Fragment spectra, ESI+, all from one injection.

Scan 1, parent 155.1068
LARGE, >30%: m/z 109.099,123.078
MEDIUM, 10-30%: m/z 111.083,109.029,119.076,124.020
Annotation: Tentative composition C9H15O2+. This scan alone may not settle the call. Retention 3.9 min.

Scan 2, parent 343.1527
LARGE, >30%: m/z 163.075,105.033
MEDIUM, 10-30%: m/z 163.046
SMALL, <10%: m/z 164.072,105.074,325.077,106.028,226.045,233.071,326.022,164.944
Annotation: [M+H]+ of C20H22O5; best candidate, uncertain: Di(propylene glycol) dibenzoate, CC(COCC(C)OC(=O)c1ccccc1)OC(=O)c1ccccc1. This scan alone may not settle the call. (p = 0.59). Retention 4.3 min.
Possible structures for C20H22O5 [M+H]+ (probability): Di(propylene glycol) dibenzoate, CC(COCC(C)OC(=O)c1ccccc1)OC(=O)c1ccccc1: 59%; 2-(2-benzoyloxypropoxy)propyl benzoate, CC(COC(=O)c1ccccc1)OCC(C)OC(=O)c1ccccc1: 7%; 3-(3-benzoyloxypropoxy)propyl benzoate, O=C(OCCCOCCCOC(=O)c1ccccc1)c1ccccc1: 7%; other: 27%
Peak formulas, by exact mass: 105.033 = C7H5O+; 163.075 = C10H11O2+ (C10H12O3 lost)

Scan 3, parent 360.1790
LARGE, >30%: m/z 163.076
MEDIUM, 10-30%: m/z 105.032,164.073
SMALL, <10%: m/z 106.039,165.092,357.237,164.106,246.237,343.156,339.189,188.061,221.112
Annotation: [M+NH4]+ of C20H22O5; best candidate, uncertain: Di(propylene glycol) dibenzoate, CC(COCC(C)OC(=O)c1ccccc1)OC(=O)c1ccccc1. Likely class: Benzene and substituted derivatives. (p = 0.60). Retention 4.2 min.
Possible structures for C20H22O5 [M+NH4]+ (probability): Di(propylene glycol) dibenzoate, CC(COCC(C)OC(=O)c1ccccc1)OC(=O)c1ccccc1: 60%; 2-(2-benzoyloxypropoxy)propyl benzoate, CC(COC(=O)c1ccccc1)OCC(C)OC(=O)c1ccccc1: 14%; 2-(1-benzoyloxypropan-2-yloxy)propyl benzoate, CC(COC(=O)c1ccccc1)OC(C)COC(=O)c1ccccc1: 6%; 3-(3-benzoyloxypropoxy)propyl benzoate, O=C(OCCCOCCCOC(=O)c1ccccc1)c1ccccc1: 4%; other: 16%
Peak formulas, by exact mass: 105.032 = C7H5O+; 163.076 = C10H11O2+ (C10H15NO3 lost)

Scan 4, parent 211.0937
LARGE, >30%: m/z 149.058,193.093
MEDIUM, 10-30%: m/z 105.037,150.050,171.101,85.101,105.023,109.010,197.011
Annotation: Composition C11H15O4+; not identified further. This scan alone may not settle the call. Much of the strong signal is not assigned to this ion. Retention 4.3 min.

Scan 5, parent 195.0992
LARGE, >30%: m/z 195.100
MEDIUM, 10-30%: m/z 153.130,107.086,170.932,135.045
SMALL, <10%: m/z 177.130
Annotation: Tentative composition C11H15O3+. This scan alone may not settle the call. Retention 3.2 min.

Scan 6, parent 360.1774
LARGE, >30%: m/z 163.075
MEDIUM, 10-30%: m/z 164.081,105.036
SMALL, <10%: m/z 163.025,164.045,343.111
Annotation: Likely Di(propylene glycol) dibenzoate, CC(COCC(C)OC(=O)c1ccccc1)OC(=O)c1ccccc1 or a close isomer (C20H22O5, [M+NH4]+). Likely class: Benzene and substituted derivatives. This scan alone may not settle the call. (p = 0.79). Retention 3.6 min.
Possible structures for C20H22O5 [M+NH4]+ (probability): Di(propylene glycol) dibenzoate, CC(COCC(C)OC(=O)c1ccccc1)OC(=O)c1ccccc1: 46%; 2-(2-benzoyloxypropoxy)propyl benzoate, CC(COC(=O)c1ccccc1)OCC(C)OC(=O)c1ccccc1: 19%; 2-(1-benzoyloxypropan-2-yloxy)propyl benzoate, CC(COC(=O)c1ccccc1)OC(C)COC(=O)c1ccccc1: 9%; 3-(3-benzoyloxypropoxy)propyl benzoate, O=C(OCCCOCCCOC(=O)c1ccccc1)c1ccccc1: 8%; other: 18%
Peak formulas, by exact mass: 163.075 = C10H11O2+ (C10H15NO3 lost)

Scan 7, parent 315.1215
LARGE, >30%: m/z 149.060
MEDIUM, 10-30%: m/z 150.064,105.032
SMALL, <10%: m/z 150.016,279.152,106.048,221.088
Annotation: Likely Diethylene glycol dibenzoate, O=C(OCCOCCOC(=O)c1ccccc1)c1ccccc1 (C18H18O5, [M+H]+). This scan alone may not settle the call. (p = 0.86). Retention 4.1 min.
Possible structures for C18H18O5 [M+H]+ (probability): Diethylene glycol dibenzoate, O=C(OCCOCCOC(=O)c1ccccc1)c1ccccc1: 86%; other: 14%
Peak formulas, by exact mass: 105.032 = C7H5O+ benzoyl; 149.060 = C9H9O2+ (C9H10O3 lost)

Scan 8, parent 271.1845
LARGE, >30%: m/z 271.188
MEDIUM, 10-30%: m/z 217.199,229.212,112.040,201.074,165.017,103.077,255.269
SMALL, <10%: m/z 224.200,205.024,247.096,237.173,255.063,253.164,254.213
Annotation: No confident match or formula. Retention 4.4 min.

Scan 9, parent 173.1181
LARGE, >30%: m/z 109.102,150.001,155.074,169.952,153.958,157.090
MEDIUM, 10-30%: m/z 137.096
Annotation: Composition C9H17O3+; not identified further. This scan alone may not settle the call. Retention 4.1 min.

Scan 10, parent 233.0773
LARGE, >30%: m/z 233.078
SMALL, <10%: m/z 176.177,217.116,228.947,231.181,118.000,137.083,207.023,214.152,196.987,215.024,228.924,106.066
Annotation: Tentative composition C11H14NaO4+. Another ion of the same compound would help confirm this. Retention 4.0 min.

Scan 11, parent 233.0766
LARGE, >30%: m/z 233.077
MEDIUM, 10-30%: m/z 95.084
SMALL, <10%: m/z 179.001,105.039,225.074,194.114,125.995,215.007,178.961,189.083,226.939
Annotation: Tentative composition C11H14NaO4+. Another ion of the same compound would help confirm this. Retention 3.4 min.

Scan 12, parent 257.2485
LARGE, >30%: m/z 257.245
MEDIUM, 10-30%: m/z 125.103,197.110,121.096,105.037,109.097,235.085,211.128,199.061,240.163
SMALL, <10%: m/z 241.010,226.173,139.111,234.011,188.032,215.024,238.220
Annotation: Tentative composition C16H33O2+. This scan alone may not settle the call. Retention 3.3 min.

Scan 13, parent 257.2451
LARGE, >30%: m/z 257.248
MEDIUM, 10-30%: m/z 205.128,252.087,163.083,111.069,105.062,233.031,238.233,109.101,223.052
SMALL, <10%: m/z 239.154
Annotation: Tentative composition C16H33O2+. This scan alone may not settle the call. Retention 3.8 min.

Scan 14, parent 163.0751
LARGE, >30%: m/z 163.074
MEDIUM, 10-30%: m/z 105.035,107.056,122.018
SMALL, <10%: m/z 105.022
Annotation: Tentative composition C10H11O2+. Retention 4.3 min.

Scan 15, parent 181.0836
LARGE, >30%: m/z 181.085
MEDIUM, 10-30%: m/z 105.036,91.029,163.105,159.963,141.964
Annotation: Tentative composition C10H13O3+. This scan alone may not settle the call. Retention 3.6 min.

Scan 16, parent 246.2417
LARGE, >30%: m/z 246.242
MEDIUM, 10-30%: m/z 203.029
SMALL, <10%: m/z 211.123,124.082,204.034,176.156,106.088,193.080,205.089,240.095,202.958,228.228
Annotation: Tentative composition C14H32NO2+. This scan alone may not settle the call. Retention 4.0 min.

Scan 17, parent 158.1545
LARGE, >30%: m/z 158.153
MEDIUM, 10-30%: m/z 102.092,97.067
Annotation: C9H20NO+; most likely C9H19NO as [M+H]+. No structure assigned. This scan alone may not settle the call. (p = 0.83). Retention 4.4 min.
Peak formulas, by exact mass: 102.092 = C5H12NO+ (C4H8 lost); 158.153 = C9H20NO+ precursor

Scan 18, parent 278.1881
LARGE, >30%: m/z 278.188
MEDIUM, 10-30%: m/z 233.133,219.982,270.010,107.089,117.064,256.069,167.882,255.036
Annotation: Composition C20H24N+; not identified further. This scan alone may not settle the call. Retention 4.1 min.

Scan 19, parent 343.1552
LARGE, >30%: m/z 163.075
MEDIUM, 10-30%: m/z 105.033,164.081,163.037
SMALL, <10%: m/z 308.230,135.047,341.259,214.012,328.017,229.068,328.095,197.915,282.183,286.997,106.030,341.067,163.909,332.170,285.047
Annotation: [M+H]+ of C20H22O5; best candidate, uncertain: Di(propylene glycol) dibenzoate, CC(COCC(C)OC(=O)c1ccccc1)OC(=O)c1ccccc1. This scan alone may not settle the call. (p = 0.56). Retention 3.8 min.
Possible structures for C20H22O5 [M+H]+ (probability): Di(propylene glycol) dibenzoate, CC(COCC(C)OC(=O)c1ccccc1)OC(=O)c1ccccc1: 56%; 2-(2-benzoyloxypropoxy)propyl benzoate, CC(COC(=O)c1ccccc1)OCC(C)OC(=O)c1ccccc1: 5%; other: 39%
Peak formulas, by exact mass: 105.033 = C7H5O+; 163.075 = C10H11O2+ (C10H12O3 lost)

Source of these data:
Acquired on: maXis
Study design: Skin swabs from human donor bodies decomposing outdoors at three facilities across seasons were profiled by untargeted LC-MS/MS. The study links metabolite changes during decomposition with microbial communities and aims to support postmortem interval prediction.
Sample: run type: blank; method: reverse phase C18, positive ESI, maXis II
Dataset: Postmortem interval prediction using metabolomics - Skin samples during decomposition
